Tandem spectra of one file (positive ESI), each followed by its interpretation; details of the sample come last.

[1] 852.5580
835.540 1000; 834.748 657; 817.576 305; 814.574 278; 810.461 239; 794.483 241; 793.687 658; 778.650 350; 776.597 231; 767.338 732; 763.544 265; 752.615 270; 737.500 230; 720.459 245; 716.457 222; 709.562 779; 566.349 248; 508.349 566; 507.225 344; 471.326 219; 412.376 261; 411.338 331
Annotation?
Best ion formula, uncertain: C48H79NNaO10+. This ion alone may not settle the call. tR 910 s.

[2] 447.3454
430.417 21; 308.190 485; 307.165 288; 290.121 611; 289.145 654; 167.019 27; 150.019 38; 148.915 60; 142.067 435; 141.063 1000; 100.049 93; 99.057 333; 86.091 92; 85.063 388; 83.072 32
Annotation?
Best ion formula, uncertain: C28H47O4+. A better scan would help confirm this. Some main peaks are unassigned, so the spectrum may be mixed. tR 912 s.

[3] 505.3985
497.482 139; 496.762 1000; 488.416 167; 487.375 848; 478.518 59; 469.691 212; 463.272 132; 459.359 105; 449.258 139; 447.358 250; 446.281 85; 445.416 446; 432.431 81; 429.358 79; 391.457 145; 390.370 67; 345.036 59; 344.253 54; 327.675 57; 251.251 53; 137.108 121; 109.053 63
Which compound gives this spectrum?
Losses from the precursor: C2H6O to 459.359. Best ion formula, uncertain: C30H53N2O4+. A better scan would help confirm this. Some main peaks are unassigned, so the spectrum may be mixed. tR 913 s.

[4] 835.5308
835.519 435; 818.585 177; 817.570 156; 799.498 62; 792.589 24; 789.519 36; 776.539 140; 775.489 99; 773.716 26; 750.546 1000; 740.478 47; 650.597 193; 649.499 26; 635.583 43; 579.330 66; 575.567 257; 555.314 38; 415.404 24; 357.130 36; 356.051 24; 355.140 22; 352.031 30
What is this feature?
Best ion formula, uncertain: C48H76NaO10+. tR 914 s.

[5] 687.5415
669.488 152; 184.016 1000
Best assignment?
Best ion formula, uncertain: C38H76N2O6P+. Confidence 0.64. tR 916 s.

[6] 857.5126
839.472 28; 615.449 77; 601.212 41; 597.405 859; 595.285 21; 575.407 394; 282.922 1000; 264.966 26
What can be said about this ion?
Best ion formula, uncertain: C43H79NaO13P+. A better scan would help confirm this. tR 917 s.

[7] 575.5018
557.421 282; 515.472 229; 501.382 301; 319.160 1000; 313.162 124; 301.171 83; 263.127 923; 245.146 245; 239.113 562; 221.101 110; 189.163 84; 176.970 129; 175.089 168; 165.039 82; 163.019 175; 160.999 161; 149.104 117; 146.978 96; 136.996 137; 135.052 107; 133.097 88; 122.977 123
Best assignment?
The ion is C37H67O4+. A better scan would help confirm this. tR 919 s.

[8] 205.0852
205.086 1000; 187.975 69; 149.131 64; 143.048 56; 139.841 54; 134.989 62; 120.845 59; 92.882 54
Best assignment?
Best ion formula, uncertain: C12H13O3+. A better scan would help confirm this. tR 927 s.

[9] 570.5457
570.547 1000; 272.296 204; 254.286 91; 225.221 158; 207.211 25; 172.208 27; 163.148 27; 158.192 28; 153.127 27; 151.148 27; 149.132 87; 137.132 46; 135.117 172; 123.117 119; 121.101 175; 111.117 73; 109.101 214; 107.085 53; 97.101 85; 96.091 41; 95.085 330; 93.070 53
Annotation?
Fragments with one fitting formula: 135.117 C10H15+, 123.117 C9H15+, 121.101 C9H13+, 109.101 C8H13+, 95.085 C7H11+. Formula: undetermined. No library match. tR 929 s.

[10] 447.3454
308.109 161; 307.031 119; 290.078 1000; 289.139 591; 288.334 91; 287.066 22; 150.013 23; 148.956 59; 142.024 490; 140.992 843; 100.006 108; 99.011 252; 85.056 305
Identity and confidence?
Best ion formula, uncertain: C28H47O4+. A better scan would help confirm this. Some main peaks are unassigned, so the spectrum may be mixed. tR 933 s.

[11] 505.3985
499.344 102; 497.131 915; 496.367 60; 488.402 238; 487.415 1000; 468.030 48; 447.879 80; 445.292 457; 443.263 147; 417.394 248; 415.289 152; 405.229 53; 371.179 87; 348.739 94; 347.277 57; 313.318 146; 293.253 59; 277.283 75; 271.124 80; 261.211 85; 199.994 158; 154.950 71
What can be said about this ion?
Best ion formula, uncertain: C30H53N2O4+. A better scan would help confirm this. Some main peaks are unassigned, so the spectrum may be mixed. tR 933 s.

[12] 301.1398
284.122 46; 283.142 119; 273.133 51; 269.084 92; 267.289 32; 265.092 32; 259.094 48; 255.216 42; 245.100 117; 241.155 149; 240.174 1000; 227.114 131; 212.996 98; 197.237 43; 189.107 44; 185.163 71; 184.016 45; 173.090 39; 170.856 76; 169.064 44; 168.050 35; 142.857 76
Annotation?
Best ion formula, uncertain: C16H22NaO4+. A better scan would help confirm this. tR 936 s.

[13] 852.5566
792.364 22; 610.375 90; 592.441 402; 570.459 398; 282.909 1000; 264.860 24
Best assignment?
Best ion formula, uncertain: C43H83NO13P+. This ion alone may not settle the call. Some main peaks are unassigned, so the spectrum may be mixed. tR 940 s.

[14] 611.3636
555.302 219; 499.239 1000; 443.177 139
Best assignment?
Losses from the precursor: C4H8 to 555.302. Best ion formula, uncertain: C40H52O3P+. Confidence 0.66. tR 943 s.
Ranked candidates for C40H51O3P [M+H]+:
CC(C)(C)c1ccc(OP(Oc2ccc(-c3ccccc3)cc2)Oc2ccc(C(C)(C)C)cc2C(C)(C)C)c(C(C)(C)C)c1 (in silico), p=10%
not listed, p=90%

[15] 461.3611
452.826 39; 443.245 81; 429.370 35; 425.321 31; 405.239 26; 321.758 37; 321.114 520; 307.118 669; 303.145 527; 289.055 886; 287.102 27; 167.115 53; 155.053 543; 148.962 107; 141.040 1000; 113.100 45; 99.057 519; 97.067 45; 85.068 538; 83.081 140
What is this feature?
The ion is C29H49O4+. A better scan would help confirm this. Some main peaks are unassigned, so the spectrum may be mixed. tR 962 s.

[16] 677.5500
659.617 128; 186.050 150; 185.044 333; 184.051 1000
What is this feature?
Likely inorganic or metal-containing ion. A better scan would help confirm this. Confidence 0.78. tR 964 s.

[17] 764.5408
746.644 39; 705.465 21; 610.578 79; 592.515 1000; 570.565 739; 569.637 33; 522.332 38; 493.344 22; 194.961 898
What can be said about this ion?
Best ion formula, uncertain: C40H79NO10P+. A better scan would help confirm this. tR 965 s.

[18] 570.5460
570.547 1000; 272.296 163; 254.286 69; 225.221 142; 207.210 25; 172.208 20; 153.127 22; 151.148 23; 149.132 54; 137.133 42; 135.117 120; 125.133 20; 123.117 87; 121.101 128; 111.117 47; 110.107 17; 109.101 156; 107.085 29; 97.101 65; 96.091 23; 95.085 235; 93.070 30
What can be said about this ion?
Fragments with one fitting formula: 135.117 C10H15+, 123.117 C9H15+, 121.101 C9H13+, 109.101 C8H13+, 95.085 C7H11+. Formula: undetermined. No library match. tR 966 s.

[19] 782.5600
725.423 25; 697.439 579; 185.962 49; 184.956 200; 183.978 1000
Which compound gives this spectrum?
Best ion formula, uncertain: C44H79NO8P+. The selected precursor is its M+2 isotope peak. tR 968 s.

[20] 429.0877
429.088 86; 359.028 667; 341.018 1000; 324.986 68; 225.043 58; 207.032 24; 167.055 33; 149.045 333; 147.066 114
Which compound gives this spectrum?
Likely siloxane background ion. Confidence 0.95. tR 972 s.

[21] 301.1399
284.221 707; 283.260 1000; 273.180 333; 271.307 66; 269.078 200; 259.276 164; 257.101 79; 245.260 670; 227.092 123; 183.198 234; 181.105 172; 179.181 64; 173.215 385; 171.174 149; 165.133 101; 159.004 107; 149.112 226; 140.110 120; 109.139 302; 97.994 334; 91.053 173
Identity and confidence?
The ion is C16H22NaO4+. This ion alone may not settle the call. tR 973 s.

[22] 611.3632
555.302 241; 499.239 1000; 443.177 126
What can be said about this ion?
Losses from the precursor: C4H8 to 555.302. Best ion formula, uncertain: C40H52O3P+. Likely class: Benzene and substituted derivatives. Confidence 0.66. tR 983 s.
Ranked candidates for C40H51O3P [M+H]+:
CC(C)(C)c1ccc(OP(Oc2ccc(-c3ccccc3)cc2)Oc2ccc(C(C)(C)C)cc2C(C)(C)C)c(C(C)(C)C)c1 (in silico), p=10%
not listed, p=90%

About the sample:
Species: Homo sapiens
MS platform: LTQ Velos ETD
Study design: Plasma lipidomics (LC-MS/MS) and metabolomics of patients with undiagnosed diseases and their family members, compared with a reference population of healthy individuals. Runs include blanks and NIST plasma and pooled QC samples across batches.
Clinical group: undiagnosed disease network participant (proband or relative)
Method: LC-MS/MS lipidomics, positive mode
Material: blood plasma
Data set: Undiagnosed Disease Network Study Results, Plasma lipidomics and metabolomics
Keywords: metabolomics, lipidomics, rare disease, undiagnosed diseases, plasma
